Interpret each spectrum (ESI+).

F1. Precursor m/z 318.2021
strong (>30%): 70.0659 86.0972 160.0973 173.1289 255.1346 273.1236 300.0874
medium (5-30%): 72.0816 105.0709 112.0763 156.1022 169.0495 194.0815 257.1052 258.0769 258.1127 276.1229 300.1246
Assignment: Likely formula C14H27N3O5 ([M+H]+, ion C14H28N3O5+). This scan alone may not settle the call. RT 417 s.
Annotated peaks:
  70.0659: C4H8N+
  72.0816: C4H10N+
  86.0972: C5H12N+
  105.0709: C8H9+
  112.0763: C6H10NO+
  156.1022: C8H14NO2+
  160.0973: C7H14NO3+
  169.0495: C8H9O4+
  173.1289: C8H17N2O2+
  255.1346: C12H19N2O4+ loss of C2H9NO

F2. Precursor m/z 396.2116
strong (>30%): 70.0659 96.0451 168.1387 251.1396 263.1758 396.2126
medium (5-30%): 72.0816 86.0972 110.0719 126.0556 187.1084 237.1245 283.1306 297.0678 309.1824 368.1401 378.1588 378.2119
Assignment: Tentative composition C17H31N3NaO6+. Another ion of the same compound would help confirm this. RT 416 s.
Annotated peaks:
  70.0659: C4H8N+
  72.0816: C4H10N+
  86.0972: C5H12N+
  96.0451: C5H6NO+
  110.0719: C5H8N3+
  126.0556: C6H8NO2+
  168.1387: C10H18NO+
  187.1084: C8H15N2O3+
  237.1245: C12H17N2O3+
  251.1396: C13H19N2O3+
  263.1758: C15H23N2O2+
  283.1306: C13H19N2O5+
  309.1824: C16H25N2O4+ loss of CH6NNaO2
  396.2126: precursor

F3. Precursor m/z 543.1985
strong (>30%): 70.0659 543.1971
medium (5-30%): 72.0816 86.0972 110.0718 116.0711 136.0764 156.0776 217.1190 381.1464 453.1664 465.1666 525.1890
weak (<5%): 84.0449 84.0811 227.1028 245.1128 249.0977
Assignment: Fragments with one fitting formula: 156.0776 C6H10N3O2+, 136.0764 C8H10NO+, 116.0711 C5H10NO2+, 110.0718 C5H8N3+, 86.0972 C5H12N+, 84.0811 C5H10N+, 84.0449 C4H6NO+, 72.0816 C4H10N+, 70.0659 C4H8N+. Often a marker: 136.0764 (tyrosine immonium), 110.0718 (histidine immonium), 86.0972 (leucine or isoleucine immonium); isomers are possible. Tentative formulas, best first: C28H27N6O6+ (97% of fragment height). RT 418 s.

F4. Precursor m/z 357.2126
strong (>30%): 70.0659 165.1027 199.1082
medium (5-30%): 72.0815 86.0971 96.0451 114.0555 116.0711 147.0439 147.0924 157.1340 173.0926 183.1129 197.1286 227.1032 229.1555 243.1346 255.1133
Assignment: Fragments with one fitting formula: 173.0926 C7H13N2O3+, 165.1027 C9H13N2O+, 157.1340 C8H17N2O+, 147.0924 C9H11N2+, 116.0711 C5H10NO2+, 114.0555 C5H8NO2+, 96.0451 C5H6NO+, 86.0971 C5H12N+, 72.0815 C4H10N+, 70.0659 C4H8N+. Often a marker: 86.0971 (leucine or isoleucine immonium), 70.0659 (proline immonium); isomers are possible. Tentative formulas, best first: C16H29N4O5+ (87% of fragment height). RT 417 s.

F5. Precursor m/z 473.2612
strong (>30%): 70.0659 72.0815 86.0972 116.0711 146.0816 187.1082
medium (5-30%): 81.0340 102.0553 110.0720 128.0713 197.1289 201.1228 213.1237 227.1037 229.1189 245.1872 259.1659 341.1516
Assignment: Tentative composition C21H37N4O8+. Another ion of the same compound would help confirm this. RT 416 s.
Annotated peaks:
  70.0659: C4H8N+
  72.0815: C4H10N+
  81.0340: C5H5O+
  86.0972: C5H12N+
  102.0553: C4H8NO2+
  110.0720: C5H8N3+
  116.0711: C5H10NO2+
  128.0713: C6H10NO2+
  146.0816: C6H12NO3+
  187.1082: C8H15N2O3+
  197.1289: C10H17N2O2+
  213.1237: C10H17N2O3+
  227.1037: C10H15N2O4+
  229.1189: C10H17N2O4+
  245.1872: C12H25N2O3+
  259.1659: C12H23N2O4+
  341.1516: C19H21N2O4+

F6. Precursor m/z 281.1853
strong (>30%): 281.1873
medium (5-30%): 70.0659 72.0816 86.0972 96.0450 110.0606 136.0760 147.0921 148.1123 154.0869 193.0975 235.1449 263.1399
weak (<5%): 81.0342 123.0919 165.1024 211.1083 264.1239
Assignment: Mass differences fit C2H6O to 235.1449. Fragments with one fitting formula: 154.0869 C8H12NO2+, 148.1123 C10H14N+, 147.0921 C9H11N2+, 136.0760 C8H10NO+, 123.0919 C7H11N2+, 110.0606 C6H8NO+, 96.0450 C5H6NO+, 86.0972 C5H12N+, 81.0342 C5H5O+, 72.0816 C4H10N+, 70.0659 C4H8N+. Often a marker: 136.0760 (tyrosine immonium), 86.0972 (leucine or isoleucine immonium), 70.0659 (proline immonium); isomers are possible. Tentative formulas, best first: C15H25N2O3+ (84% of fragment height). RT 416 s.

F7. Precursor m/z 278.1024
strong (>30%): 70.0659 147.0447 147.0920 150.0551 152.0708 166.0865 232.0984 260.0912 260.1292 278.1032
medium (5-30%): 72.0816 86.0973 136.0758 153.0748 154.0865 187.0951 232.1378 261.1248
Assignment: Tentative composition C14H16NO5+. RT 418 s.
Annotated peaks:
  70.0659: C4H8N+
  72.0816: C4H10N+
  136.0758: C8H10NO+
  147.0447: C9H7O2+
  150.0551: C8H8NO2+
  152.0708: C8H10NO2+
  154.0865: C8H12NO2+
  166.0865: C9H12NO2+
  232.0984: C13H14NO3+ loss of CH2O2
  278.1032: precursor

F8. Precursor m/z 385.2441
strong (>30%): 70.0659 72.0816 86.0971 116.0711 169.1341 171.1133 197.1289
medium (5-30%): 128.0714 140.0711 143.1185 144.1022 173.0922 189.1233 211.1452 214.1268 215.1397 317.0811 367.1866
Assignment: Likely formula C18H32N4O5 ([M+H]+, ion C18H33N4O5+). RT 417 s.
Annotated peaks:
  70.0659: C4H8N+
  72.0816: C4H10N+
  86.0971: C5H12N+
  116.0711: C5H10NO2+
  128.0714: C6H10NO2+
  140.0711: C7H10NO2+
  143.1185: C7H15N2O+
  144.1022: C7H14NO2+
  169.1341: C9H17N2O+
  171.1133: C8H15N2O2+
  173.0922: C7H13N2O3+
  189.1233: C8H17N2O3+
  197.1289: C10H17N2O2+
  211.1452: C11H19N2O2+
  215.1397: C10H19N2O3+

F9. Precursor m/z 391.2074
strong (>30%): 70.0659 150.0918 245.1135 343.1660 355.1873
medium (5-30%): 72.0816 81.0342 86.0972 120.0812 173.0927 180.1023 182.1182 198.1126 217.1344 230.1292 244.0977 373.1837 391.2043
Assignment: Mass differences fit 2 H2O to 355.1873. Fragments with one fitting formula: 173.0927 C7H13N2O3+, 150.0918 C9H12NO+, 120.0812 C8H10N+, 86.0972 C5H12N+, 81.0342 C5H5O+, 72.0816 C4H10N+, 70.0659 C4H8N+. Often a marker: 120.0812 (phenylalanine immonium), 70.0659 (proline immonium); isomers are possible. Tentative formulas, best first: C17H31N2O8+ (64% of fragment height). RT 416 s.

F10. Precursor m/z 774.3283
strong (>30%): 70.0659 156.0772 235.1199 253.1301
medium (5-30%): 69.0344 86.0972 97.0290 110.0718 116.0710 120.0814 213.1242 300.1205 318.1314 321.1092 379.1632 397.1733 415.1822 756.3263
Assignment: Fragments with one fitting formula: 156.0772 C6H10N3O2+, 120.0814 C8H10N+, 116.0710 C5H10NO2+, 110.0718 C5H8N3+, 97.0290 C5H5O2+, 86.0972 C5H12N+, 70.0659 C4H8N+. Often a marker: 120.0814 (phenylalanine immonium), 110.0718 (histidine immonium), 70.0659 (proline immonium); isomers are possible. RT 417 s.

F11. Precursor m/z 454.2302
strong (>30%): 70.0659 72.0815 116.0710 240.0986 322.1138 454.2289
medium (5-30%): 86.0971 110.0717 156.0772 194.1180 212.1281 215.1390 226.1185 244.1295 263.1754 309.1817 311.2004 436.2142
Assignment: Fragments with one fitting formula: 156.0772 C6H10N3O2+, 116.0710 C5H10NO2+, 110.0717 C5H8N3+, 86.0971 C5H12N+, 72.0815 C4H10N+, 70.0659 C4H8N+. Often a marker: 110.0717 (histidine immonium), 86.0971 (leucine or isoleucine immonium), 70.0659 (proline immonium); isomers are possible. RT 418 s.

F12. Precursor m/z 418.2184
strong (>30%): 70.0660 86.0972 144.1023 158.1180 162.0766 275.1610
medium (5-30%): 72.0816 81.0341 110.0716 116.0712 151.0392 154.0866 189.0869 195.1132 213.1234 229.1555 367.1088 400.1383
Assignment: Fragments with one fitting formula: 162.0766 C6H12NO4+, 158.1180 C8H16NO2+, 154.0866 C8H12NO2+, 151.0392 C8H7O3+, 144.1023 C7H14NO2+, 116.0712 C5H10NO2+, 110.0716 C5H8N3+, 86.0972 C5H12N+, 81.0341 C5H5O+, 72.0816 C4H10N+, 70.0660 C4H8N+. Often a marker: 110.0716 (histidine immonium), 86.0972 (leucine or isoleucine immonium), 70.0660 (proline immonium); isomers are possible. Tentative formulas, best first: C18H32N3O8+ (81% of fragment height). RT 417 s.

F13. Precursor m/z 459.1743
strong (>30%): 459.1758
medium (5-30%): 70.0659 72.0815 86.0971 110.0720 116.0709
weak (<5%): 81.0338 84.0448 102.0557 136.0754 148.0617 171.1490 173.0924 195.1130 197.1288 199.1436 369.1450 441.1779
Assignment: Fragments with one fitting formula: 173.0924 C7H13N2O3+, 116.0709 C5H10NO2+, 110.0720 C5H8N3+, 102.0557 C4H8NO2+, 86.0971 C5H12N+, 84.0448 C4H6NO+, 81.0338 C5H5O+, 72.0815 C4H10N+, 70.0659 C4H8N+. Often a marker: 110.0720 (histidine immonium), 86.0971 (leucine or isoleucine immonium), 70.0659 (proline immonium); isomers are possible. RT 417 s.

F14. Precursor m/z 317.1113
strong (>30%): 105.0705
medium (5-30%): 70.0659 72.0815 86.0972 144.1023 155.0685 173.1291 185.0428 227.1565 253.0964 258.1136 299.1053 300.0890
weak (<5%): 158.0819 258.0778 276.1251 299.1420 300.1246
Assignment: Fragments with one fitting formula: 173.1291 C8H17N2O2+, 144.1023 C7H14NO2+, 105.0705 C8H9+, 86.0972 C5H12N+, 72.0815 C4H10N+, 70.0659 C4H8N+. Often a marker: 70.0659 (proline immonium); isomers are possible. RT 416 s.

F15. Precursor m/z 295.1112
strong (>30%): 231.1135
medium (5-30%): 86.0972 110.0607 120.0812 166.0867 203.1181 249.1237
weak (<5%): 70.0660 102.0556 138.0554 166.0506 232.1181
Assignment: Tentative composition C14H19N2O3S+. RT 416 s.
Annotated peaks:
  86.0972: C5H12N+
  110.0607: C6H8NO+
  120.0812: C8H10N+
  166.0506: C8H8NO3+
  166.0867: C9H12NO2+
  203.1181: C12H15N2O+ loss of C2H4O2S
  231.1135: C13H15N2O2+ loss of CH4OS
  249.1237: C13H17N2O3+ loss of CH2S

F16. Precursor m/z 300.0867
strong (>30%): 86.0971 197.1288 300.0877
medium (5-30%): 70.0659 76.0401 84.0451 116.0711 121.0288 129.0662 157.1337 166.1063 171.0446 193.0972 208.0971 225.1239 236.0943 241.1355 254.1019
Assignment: Mass differences fit C5H7NO3 to 171.0446. Fragments with one fitting formula: 129.0662 C5H9N2O2+, 116.0711 C5H10NO2+, 86.0971 C5H12N+, 84.0451 C4H6NO+, 76.0401 C2H6NO2+, 70.0659 C4H8N+. Often a marker: 86.0971 (leucine or isoleucine immonium); isomers are possible. RT 417 s.

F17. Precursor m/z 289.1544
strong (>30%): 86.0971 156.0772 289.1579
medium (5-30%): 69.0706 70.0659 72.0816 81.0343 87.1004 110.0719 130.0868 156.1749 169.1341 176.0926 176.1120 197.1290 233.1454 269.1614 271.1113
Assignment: Likely formula C16H20N2O3 ([M+H]+, ion C16H21N2O3+). RT 416 s.
Annotated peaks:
  69.0706: C5H9+
  70.0659: C4H8N+
  72.0816: C4H10N+
  81.0343: C5H5O+
  86.0971: C5H12N+
  130.0868: C6H12NO2+
  169.1341: C9H17N2O+
  197.1290: C10H17N2O2+ loss of C6H4O
  289.1579: precursor

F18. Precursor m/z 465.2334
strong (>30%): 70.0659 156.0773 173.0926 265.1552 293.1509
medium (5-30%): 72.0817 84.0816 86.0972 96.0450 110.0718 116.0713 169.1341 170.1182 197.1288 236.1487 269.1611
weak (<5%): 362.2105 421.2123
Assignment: Tentative composition C22H33N4O7+. RT 416 s.
Annotated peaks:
  70.0659: C4H8N+
  72.0817: C4H10N+
  84.0816: C5H10N+
  86.0972: C5H12N+
  96.0450: C5H6NO+
  110.0718: C5H8N3+
  116.0713: C5H10NO2+
  156.0773: C6H10N3O2+
  169.1341: C9H17N2O+
  170.1182: C9H16NO2+
  173.0926: C7H13N2O3+
  197.1288: C10H17N2O2+
  265.1552: C14H21N2O3+
  293.1509: C15H21N2O4+

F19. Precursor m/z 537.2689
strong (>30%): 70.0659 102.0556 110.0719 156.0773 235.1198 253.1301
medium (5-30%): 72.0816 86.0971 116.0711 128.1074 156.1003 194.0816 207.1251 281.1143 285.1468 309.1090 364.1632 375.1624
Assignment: Fragments with one fitting formula: 156.0773 C6H10N3O2+, 128.1074 C7H14NO+, 116.0711 C5H10NO2+, 110.0719 C5H8N3+, 102.0556 C4H8NO2+, 86.0971 C5H12N+, 72.0816 C4H10N+, 70.0659 C4H8N+. Often a marker: 110.0719 (histidine immonium), 86.0971 (leucine or isoleucine immonium), 70.0659 (proline immonium); isomers are possible. RT 417 s.

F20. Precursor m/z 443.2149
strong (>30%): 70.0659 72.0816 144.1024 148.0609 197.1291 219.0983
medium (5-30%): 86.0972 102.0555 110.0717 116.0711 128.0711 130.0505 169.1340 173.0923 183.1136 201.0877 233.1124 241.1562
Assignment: Fragments with one fitting formula: 173.0923 C7H13N2O3+, 169.1340 C9H17N2O+, 144.1024 C7H14NO2+, 130.0505 C5H8NO3+, 128.0711 C6H10NO2+, 116.0711 C5H10NO2+, 110.0717 C5H8N3+, 102.0555 C4H8NO2+, 86.0972 C5H12N+, 72.0816 C4H10N+, 70.0659 C4H8N+. Often a marker: 86.0972 (leucine or isoleucine immonium), 70.0659 (proline immonium); isomers are possible. Tentative formulas, best first: C22H32N2NaO6+ (90% of fragment height). RT 417 s.

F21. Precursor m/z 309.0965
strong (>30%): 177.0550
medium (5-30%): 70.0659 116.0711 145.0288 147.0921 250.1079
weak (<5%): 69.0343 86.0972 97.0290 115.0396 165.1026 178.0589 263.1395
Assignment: Tentative composition C15H17O7+. RT 418 s.
Annotated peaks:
  69.0343: C4H5O+
  97.0290: C5H5O2+
  145.0288: C9H5O2+
  177.0550: C10H9O3+
Structure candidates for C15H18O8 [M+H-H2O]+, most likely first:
  COc1cc(C=CC(=O)OC2OC(CO)C(O)C2O)ccc1O: 5%
  COc1cc(C=CC(=O)O)ccc1OC1OC(CO)C(O)C1O (in silico): 4%
  5-O-(trans-feruloyl)-arabinofuranose, COc1cc(C=CC(=O)OCC2OC(O)C(O)C2O)ccc1O: 4%
  something else: 87%

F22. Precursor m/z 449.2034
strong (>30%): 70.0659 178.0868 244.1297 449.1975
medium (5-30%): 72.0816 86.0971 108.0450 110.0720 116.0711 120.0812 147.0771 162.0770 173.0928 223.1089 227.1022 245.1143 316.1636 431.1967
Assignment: Fragments with one fitting formula: 173.0928 C7H13N2O3+, 162.0770 C6H12NO4+, 147.0771 C5H11N2O3+, 120.0812 C8H10N+, 116.0711 C5H10NO2+, 110.0720 C5H8N3+, 108.0450 C6H6NO+, 86.0971 C5H12N+, 72.0816 C4H10N+, 70.0659 C4H8N+. Often a marker: 110.0720 (histidine immonium), 86.0971 (leucine or isoleucine immonium), 70.0659 (proline immonium); isomers are possible. RT 418 s.

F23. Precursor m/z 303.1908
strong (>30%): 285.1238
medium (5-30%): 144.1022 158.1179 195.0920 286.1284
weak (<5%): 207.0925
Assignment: Tentative composition C14H27N2O5+. This spectrum alone may not be enough to confirm it. Much of the strong signal is not assigned to this ion. RT 418 s.

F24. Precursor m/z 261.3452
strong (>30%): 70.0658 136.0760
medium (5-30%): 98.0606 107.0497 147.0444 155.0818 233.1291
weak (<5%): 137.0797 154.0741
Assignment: No confident match or formula. RT 418 s.

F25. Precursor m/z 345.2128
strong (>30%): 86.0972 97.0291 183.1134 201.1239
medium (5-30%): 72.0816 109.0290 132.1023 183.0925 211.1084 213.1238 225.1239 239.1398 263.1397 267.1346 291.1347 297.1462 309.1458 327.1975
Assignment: Likely formula C15H28N4O5 ([M+H]+, ion C15H29N4O5+). This scan alone may not settle the call. RT 417 s.
Annotated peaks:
  72.0816: C4H10N+
  86.0972: C5H12N+
  97.0291: C5H5O2+
  109.0290: C6H5O2+
  132.1023: C6H14NO2+
  183.0925: C12H11N2+
  183.1134: C9H15N2O2+
  201.1239: C9H17N2O3+
  211.1084: C10H15N2O3+
  213.1238: C10H17N2O3+
  225.1239: C11H17N2O3+
  239.1398: C12H19N2O3+
  263.1397: C14H19N2O3+ loss of CH10N2O2
  267.1346: C13H19N2O4+ loss of C2H10N2O
Structure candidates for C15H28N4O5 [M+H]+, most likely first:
  Val-Asn-Ile, CCC(C)C(NC(=O)C(CC(N)=O)NC(=O)C(N)C(C)C)C(=O)O: 15%
  Val-Asn-Leu, CC(C)CC(NC(=O)C(CC(N)=O)NC(=O)C(N)C(C)C)C(=O)O: 5%
  something else: 80%

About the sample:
Source given for the study: cereal vinegar sediment (food)
Acquired on: Q Exactive HF-X
Material: cereal vinegar sediment
Method: positive mode, HSS T3, Q Exactive HF-X
Extract: 80% methanol
Dataset: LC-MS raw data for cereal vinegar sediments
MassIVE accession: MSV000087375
